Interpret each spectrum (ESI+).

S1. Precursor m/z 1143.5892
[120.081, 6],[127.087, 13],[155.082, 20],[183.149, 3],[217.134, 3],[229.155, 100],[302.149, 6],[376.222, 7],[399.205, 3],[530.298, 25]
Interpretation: Fragments with one fitting formula: 155.082 C7H11N2O2+, 127.087 C6H11N2O+, 120.081 C8H10N+. It comes off at 170 s.

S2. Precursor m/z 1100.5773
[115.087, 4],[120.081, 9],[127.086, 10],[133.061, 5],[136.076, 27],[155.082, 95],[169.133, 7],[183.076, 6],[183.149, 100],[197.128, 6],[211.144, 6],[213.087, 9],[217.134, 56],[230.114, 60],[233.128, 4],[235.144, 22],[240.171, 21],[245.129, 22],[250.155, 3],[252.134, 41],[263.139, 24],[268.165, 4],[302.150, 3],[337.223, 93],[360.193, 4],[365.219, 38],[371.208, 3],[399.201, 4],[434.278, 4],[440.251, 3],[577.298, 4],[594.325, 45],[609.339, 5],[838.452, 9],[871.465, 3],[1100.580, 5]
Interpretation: [M+H]+ of C55H77N11O13; a weak lead is CCC(C)C(NC(=O)C1CCCN1C(=O)CNC(=O)C1CCCN1C(=O)C(Cc1ccccc1)NC(=O)C1CCCN1C(=O)C(Cc1ccc(O)cc1)NC(=O)C(N)C(C)C)C(=O)N1CCCC1C(=O)NC(CC(N)=O)C(=O)O or something close to it. Likely class: Carboxylic acids and derivatives. Estimated probability 0.51. It comes off at 181 s.
Structure candidates for C55H77N11O13 [M+H]+, most likely first: CCC(C)C(NC(=O)C1CCCN1C(=O)CNC(=O)C1CCCN1C(=O)C(Cc1ccccc1)NC(=O)C1CCCN1C(=O)C(Cc1ccc(O)cc1)NC(=O)C(N)C(C)C)C(=O)N1CCCC1C(=O)NC(CC(N)=O)C(=O)O (0.20) | something else (0.80)
Peaks: 115.087 = C5H11N2O+ | 120.081 = C8H10N+ | 127.086 = C6H11N2O+ | 133.061 = C4H9N2O3+ | 136.076 = C8H10NO+ | 155.082 = C7H11N2O2+ | 169.133 = C9H17N2O+ | 183.076 = C8H11N2O3+ | 183.149 = C10H19N2O+ | 197.128 = C10H17N2O2+ | 211.144 = C11H19N2O2+ | 213.087 = C9H13N2O4+ | 217.134 = C13H17N2O+ | 230.114 = C9H16N3O4+ | 235.144 = C13H19N2O2+ | 240.171 = C12H22N3O2+ | 245.129 = C14H17N2O2+ | 252.134 = C12H18N3O3+ | 263.139 = C14H19N2O3+ | 337.223 = C17H29N4O3+ | 434.278 = C23H32N9+ | 1100.580 = C55H78N11O13+ (precursor)

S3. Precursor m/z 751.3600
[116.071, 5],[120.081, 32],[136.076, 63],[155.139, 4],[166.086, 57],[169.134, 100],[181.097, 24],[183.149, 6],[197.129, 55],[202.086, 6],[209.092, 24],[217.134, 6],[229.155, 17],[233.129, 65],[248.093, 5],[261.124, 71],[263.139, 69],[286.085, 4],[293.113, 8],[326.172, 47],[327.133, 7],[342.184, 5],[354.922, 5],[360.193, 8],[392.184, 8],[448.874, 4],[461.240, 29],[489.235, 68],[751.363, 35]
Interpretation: Fragments with one fitting formula: 169.134 C9H17N2O+, 166.086 C9H12NO2+, 136.076 C8H10NO+, 120.081 C8H10N+. It comes off at 184 s.

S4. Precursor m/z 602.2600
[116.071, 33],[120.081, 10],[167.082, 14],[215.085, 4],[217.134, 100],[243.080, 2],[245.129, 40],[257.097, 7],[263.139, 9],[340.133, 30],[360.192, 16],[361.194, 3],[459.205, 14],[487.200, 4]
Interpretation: Fragments with one fitting formula: 167.082 C8H11N2O2+, 120.081 C8H10N+, 116.071 C5H10NO2+. It comes off at 188 s.

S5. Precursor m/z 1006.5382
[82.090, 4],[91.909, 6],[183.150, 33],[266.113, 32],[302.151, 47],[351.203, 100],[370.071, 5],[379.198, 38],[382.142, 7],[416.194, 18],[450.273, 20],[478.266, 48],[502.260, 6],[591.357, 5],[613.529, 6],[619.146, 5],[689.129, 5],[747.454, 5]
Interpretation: Likely formula C49H77N9O11 ([M+K]+, ion C49H77KN9O11+). Another ion of the same compound would help confirm this. Estimated probability 0.79. It comes off at 204 s.
Peaks: 183.150 = C10H19N2O+ | 302.151 = C16H20N3O3+

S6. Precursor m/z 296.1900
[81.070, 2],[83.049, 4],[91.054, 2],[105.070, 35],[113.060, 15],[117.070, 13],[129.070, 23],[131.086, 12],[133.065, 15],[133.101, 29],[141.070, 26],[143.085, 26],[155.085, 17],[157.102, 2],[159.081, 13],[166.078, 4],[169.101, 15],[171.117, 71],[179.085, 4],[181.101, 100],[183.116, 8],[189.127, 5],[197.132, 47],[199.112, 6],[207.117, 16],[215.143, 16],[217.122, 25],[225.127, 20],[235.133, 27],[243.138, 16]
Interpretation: Fragments with one fitting formula: 133.101 C10H13+, 131.086 C10H11+, 117.070 C9H9+, 105.070 C8H9+. It comes off at 217 s.

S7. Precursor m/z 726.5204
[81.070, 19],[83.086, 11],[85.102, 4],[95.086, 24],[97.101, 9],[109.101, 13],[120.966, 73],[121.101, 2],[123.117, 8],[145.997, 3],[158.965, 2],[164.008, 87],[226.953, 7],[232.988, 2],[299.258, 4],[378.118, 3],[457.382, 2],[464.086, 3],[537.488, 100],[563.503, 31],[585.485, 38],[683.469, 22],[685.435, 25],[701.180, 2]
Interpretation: Fragments with one fitting formula: 123.117 C9H15+, 109.101 C8H13+, 97.101 C7H13+, 95.086 C7H11+, 83.086 C6H11+, 81.070 C6H9+. It comes off at 462 s.

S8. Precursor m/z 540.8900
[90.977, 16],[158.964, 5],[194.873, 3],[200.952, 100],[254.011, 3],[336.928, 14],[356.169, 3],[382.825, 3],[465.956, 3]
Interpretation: Likely inorganic or metal-containing ion. Estimated probability 0.80. It comes off at 464 s.

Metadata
The study covers: Pseudomonas, Bacillus
Instrument: Q Exactive
Preparation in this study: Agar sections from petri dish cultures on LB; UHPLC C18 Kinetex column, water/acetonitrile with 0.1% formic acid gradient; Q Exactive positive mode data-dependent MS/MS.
Medium: LB agar
Time: 24 h
Genotype: wild type
Study: Pseud Bac timecourse 2
